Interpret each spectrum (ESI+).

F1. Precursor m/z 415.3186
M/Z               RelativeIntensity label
69.0700           124               C5H9+
81.0700           353               C6H9+
85.0285           292               C4H5O2+
93.0699           242               C7H9+
95.0856           395               C7H11+
97.1012           263               C7H13+
105.0697          224               C8H9+
107.0490          89                C7H7O+
107.0854          239               C8H11+
109.1011          265               C8H13+
119.0854          124               C9H11+
121.1008          137               C9H13+
133.1010          288               C10H13+
135.1168          304               C10H15+
137.0835          109
145.1009          247               C11H13+
147.1164          245               C11H15+
149.0597          103               C9H9O2+
149.1323          119               C11H17+
159.1167          345               C12H15+
161.1325          415               C12H17+
163.1115          112               C11H15O+
167.0703          123               C9H11O3+
173.1322          95                C13H17+
219.1736          93                C15H23O+
255.2107          106               C19H27+
267.1215          556
285.1328          382
289.2145          221               C19H29O2+
303.2311          102               C20H31O2+
351.0856          343
355.2614          122               C24H35O2+
357.2781          431               C24H37O2+
397.3086          999               C27H41O2+
398.3123          225
415.3183          306               precursor
Interpretation: The ion is C27H43O3+. Class: Steroids and steroid derivatives. A better scan would help confirm this. Estimated probability 0.96. Observed at 4.6 min.
Possible structures for C27H46O5 [M+H-2H2O]+ (probability): 12% CC(C)OC(=O)CCC(C)C1CCC2C3C(O)C(O)C4CC(O)CCC4(C)C3CCC12C | 3% CC(C)OC(=O)CCC(C)C1CCC2C3C(O)CC4CC(O)CCC4(C)C3CC(O)C12C | 85% other

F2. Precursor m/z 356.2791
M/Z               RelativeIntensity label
60.0448           259               C2H6NO+
67.0545           105               C5H7+
69.0702           43                C5H9+
81.0700           232               C6H9+
83.0856           45                C6H11+
93.0699           61                C7H9+
95.0854           251               C7H11+
97.1011           31                C7H13+
105.0697          45                C8H9+
107.0854          76                C8H11+
109.1011          153               C8H13+
119.0854          53                C9H11+
121.1011          112               C9H13+
123.1166          69                C9H15+
133.1011          69                C10H13+
135.1166          97                C10H15+
147.1167          89                C11H15+
149.1324          68                C11H17+
154.1225          36                C9H16NO+
158.1539          53                C9H20NO+
159.1166          30                C12H15+
161.1324          82                C12H17+
163.1479          37                C12H19+
172.1330          32                C9H18NO2+
173.1324          30                C13H17+
175.1480          46                C13H19+
195.1377          29                C12H19O2+
201.1635          45
215.1793          47
243.2103          40                C18H27+
261.1846          47                C17H25O2+
261.2209          32                C18H29O+
296.2575          85                C18H34NO2+
314.2679          146               C18H36NO3+
315.2718          32
356.2793          999               precursor
Interpretation: Likely formula C20H37NO4 ([M+H]+, ion C20H38NO4+). Estimated probability 0.76. Observed at 4.6 min.

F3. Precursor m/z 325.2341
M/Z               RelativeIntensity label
55.0547           20                C4H7+
57.0704           28                C4H9+
67.0546           14                C5H7+
69.0701           59                C5H9+
71.0858           8                 C5H11+
81.0700           105               C6H9+
83.0856           81                C6H11+
93.0699           16                C7H9+
95.0854           118               C7H11+
97.1010           27                C7H13+
107.0858          34                C8H11+
109.1011          103               C8H13+
111.0805          27                C7H11O+
111.1169          16                C8H15+
121.1012          75                C9H13+
122.0267          19
123.1167          68                C9H15+
135.1166          50                C10H15+
137.1323          33                C10H17+
149.1325          32                C11H17+
151.1479          21                C11H19+
163.1119          18                C11H15O+
165.1636          15                C12H21+
169.1221          17                C10H17O2+
175.1480          9                 C13H19+
177.1276          9                 C12H17O+
177.1641          9                 C13H21+
179.1794          15                C13H23+
181.1225          32
207.1741          9                 C14H23O+
247.2410          15
251.2002          14                C16H27O2+
261.1493          34
271.2417          15
307.2617          32
325.2343          999               precursor
Interpretation: Best ion formula, uncertain: C17H34NaO4+. Estimated probability 0.76. Observed at 4.6 min.

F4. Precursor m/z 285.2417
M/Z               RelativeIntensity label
55.0547           383               C4H7+
57.0703           217               C4H9+
67.0545           353               C5H7+
69.0702           999               C5H9+
79.0544           162               C6H7+
81.0700           850               C6H9+
83.0856           741               C6H11+
91.0542           119               C7H7+
93.0699           261               C7H9+
95.0855           966               C7H11+
97.0648           191               C6H9O+
97.1012           884               C7H13+
105.0698          174               C8H9+
107.0855          314               C8H11+
109.1011          542               C8H13+
111.0804          120               C7H11O+
111.1167          313               C8H15+
119.0854          283               C9H11+
121.1011          672               C9H13+
123.1167          242               C9H15+
125.0962          119               C8H13O+
133.1010          400               C10H13+
135.1167          617               C10H15+
137.0959          126               C9H13O+
137.1324          181               C10H17+
139.1114          190               C9H15O+
147.1167          347               C11H15+
149.1322          128               C11H17+
151.1119          132               C10H15O+
151.1483          143               C11H19+
153.1271          159               C10H17O+
161.1325          350
165.1275          119
175.1478          172
217.1951          590               C16H25+
235.2054          448               C16H27O+
Interpretation: The ion is C17H33O3+. Class: Fatty Acyls. Estimated probability 1.00. Observed at 4.6 min.

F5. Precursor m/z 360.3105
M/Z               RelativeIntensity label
55.0547           164               C4H7+
67.0545           311               C5H7+
69.0702           211               C5H9+
81.0701           999               C6H9+
83.0856           299               C6H11+
85.0648           83                C5H9O+
93.0698           201               C7H9+
95.0855           876               C7H11+
97.1013           97                C7H13+
107.0853          274               C8H11+
109.1013          597               C8H13+
110.1046          81
119.0855          173               C9H11+
121.1009          260               C9H13+
123.1165          524               C9H15+
133.1011          225               C10H13+
135.1166          191               C10H15+
147.1166          238               C11H15+
149.1329          87                C11H17+
155.1066          104               C9H15O2+
159.1167          87                C12H15+
161.1327          173               C12H17+
163.0751          249
165.1273          97                C11H17O+
173.1171          278               C9H17O3+
173.1318          97                C13H17+
179.1435          82                C12H19O+
235.0914          275
243.2108          176               C18H27+
261.2228          305               C18H29O+
264.0179          176
279.2312          891               C18H31O2+
280.2350          220
282.0283          99
297.2413          208               C18H33O3+
357.2226          109
Interpretation: Likely formula C20H38O4 ([M+NH4]+, ion C20H42NO4+). Estimated probability 0.88. Observed at 4.6 min.

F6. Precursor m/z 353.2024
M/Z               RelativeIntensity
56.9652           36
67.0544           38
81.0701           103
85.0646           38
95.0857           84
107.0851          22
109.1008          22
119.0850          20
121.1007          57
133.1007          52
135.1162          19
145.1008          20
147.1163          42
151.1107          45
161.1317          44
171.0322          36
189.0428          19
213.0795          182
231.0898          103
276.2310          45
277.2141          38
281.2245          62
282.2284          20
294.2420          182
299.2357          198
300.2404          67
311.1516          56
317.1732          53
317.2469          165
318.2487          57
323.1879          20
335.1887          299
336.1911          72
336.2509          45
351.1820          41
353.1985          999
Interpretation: By mass alone: 161.1317 C12H17+, 147.1163 C11H15+, 145.1008 C11H13+, 135.1162 C10H15+, 133.1007 C10H13+, 121.1007 C9H13+, 119.0850 C9H11+, 109.1008 C8H13+, 107.0851 C8H11+, 95.0857 C7H11+, 81.0701 C6H9+, 67.0544 C5H7+. Observed at 4.6 min.

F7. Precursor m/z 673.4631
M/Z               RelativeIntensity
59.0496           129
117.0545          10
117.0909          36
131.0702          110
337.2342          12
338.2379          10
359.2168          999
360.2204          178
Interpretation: By mass alone: 59.0496 C3H7O+. Candidate ion formulas, none certain: C35H65N2O10+ 0.10. Observed at 4.7 min.

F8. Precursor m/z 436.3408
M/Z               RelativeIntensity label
57.0703           80                C4H9+
69.0701           283               C5H9+
81.0700           131               C6H9+
91.9282           109
93.0698           165               C7H9+
95.0855           364               C7H11+
97.1018           90                C7H13+
107.0850          104               C8H11+
109.1013          338               C8H13+
119.0856          135               C9H11+
121.1012          101               C9H13+
131.8644          79
133.1010          91                C10H13+
145.1013          350               C11H13+
147.1163          108               C11H15+
149.0961          375               C10H13O+
149.1321          127               C11H17+
159.1167          325               C12H15+
161.1327          108               C12H17+
165.0904          119               C10H13O2+
199.1474          84                C15H19+
201.1634          117               C15H21+
211.1499          79
215.1800          95                C16H23+
248.8316          83
268.7976          84
309.2562          826               C23H33+
310.2596          308
337.2526          333               C24H33O+
355.2632          677               C24H35O2+
356.2639          110
373.2748          999               C24H37O3+
374.2754          289
391.2827          476               C24H39O4+
402.0908          82
436.3447          538               precursor
Interpretation: Likely formula C26H42O4 ([M+NH4]+, ion C26H46NO4+). Class: Steroids and steroid derivatives. Estimated probability 0.88. Observed at 4.7 min.
Possible structures for C26H42O4 [M+NH4]+ (probability): 13% CCOC(=O)CCC(C)C1CCC2C3CCC4CC(O)CCC4(C)C3CC(=O)C12C (in silico) | 6% COC(=O)CCC(C)C1CCC2C3CCC4CC(OC)CCC4(C)C3CC(=O)C12C | 81% other

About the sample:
Source: Mus musculus
Mass spectrometer: Q Exactive
Strain: C57BL/6N
Method: C18 UHPLC, Q Exactive, positive mode
Material: feces
Data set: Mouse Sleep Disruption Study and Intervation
